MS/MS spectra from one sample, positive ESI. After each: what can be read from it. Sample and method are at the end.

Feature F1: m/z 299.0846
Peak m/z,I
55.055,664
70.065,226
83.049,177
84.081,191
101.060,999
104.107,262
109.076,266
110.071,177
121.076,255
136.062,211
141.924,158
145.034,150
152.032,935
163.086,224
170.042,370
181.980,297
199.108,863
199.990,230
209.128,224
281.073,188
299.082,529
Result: [M+Na]+ of C10H16N2O7, probably .gamma.-Glutamyl-L-glutamic Acid, NC(CCC(=O)NC(CCC(=O)O)C(=O)O)C(=O)O. Class: Carboxylic acids and derivatives. This ion alone may not settle the call. Retention time: 0.3 min.
Annotated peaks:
m/z 55.055 C4H7+
m/z 70.065 C4H8N+
m/z 83.049 C5H7O+
m/z 84.081 C5H10N+
m/z 101.060 C5H9O2+
m/z 104.107 C5H14NO+
m/z 109.076 C6H9N2+
m/z 121.076 C7H9N2+
m/z 136.062 C7H8N2O+•
m/z 152.032 C5H7NNaO3+
m/z 163.086 C9H11N2O+
m/z 170.042 C5H9NNaO4+
m/z 299.082 C10H16N2NaO7+ precursor

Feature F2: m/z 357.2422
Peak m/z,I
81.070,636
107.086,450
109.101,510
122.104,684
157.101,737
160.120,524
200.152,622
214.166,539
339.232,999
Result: Best ion formula, uncertain: C23H33O3+. Retention time: 4.3 min.
Annotated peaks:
m/z 81.070 C6H9+
m/z 107.086 C8H11+
m/z 109.101 C8H13+
m/z 157.101 C12H13+
m/z 339.232 C23H31O2+ (loss of H2O)
Chance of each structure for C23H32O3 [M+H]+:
CC12CCCCC1CCC1C2CCC2(C)C3CCC12OC1OC(=O)C=C13, p=0.12
C=CCCC=CC#CC#CCCCCCCCCC1CC(CO)OC1=O, p=0.07
CC(CC(=O)O)C1CCC2C3C=CC4=CC(=O)CCC4(C)C3CCC12C, p=0.03
none of these, p=0.78

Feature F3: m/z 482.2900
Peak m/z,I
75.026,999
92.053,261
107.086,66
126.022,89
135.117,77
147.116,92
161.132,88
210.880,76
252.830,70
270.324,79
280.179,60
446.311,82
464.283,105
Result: Low-mass fragments fit 161.132 C12H17+, 147.116 C11H15+, 135.117 C10H15+, 107.086 C8H11+. Formula: undetermined. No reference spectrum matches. Retention time: 4.7 min.

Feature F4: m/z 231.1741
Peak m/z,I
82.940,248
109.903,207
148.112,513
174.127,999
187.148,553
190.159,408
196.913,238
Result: Ion formula C16H23O+; adduct and structure open. This scan alone may not settle the call. Some main peaks are unassigned, so the spectrum may be mixed. Retention time: 6.4 min.

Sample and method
Organism or sample type: Rattus norvegicus
Acquired on: Q Exactive
Method: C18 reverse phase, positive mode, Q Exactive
Setting: site MI
Material: cecum
Extract: 50% MeOH
Title: CMI - SEED - Cecum Metabolomics
Keywords: rat, cecum, SEED, CMI
Repository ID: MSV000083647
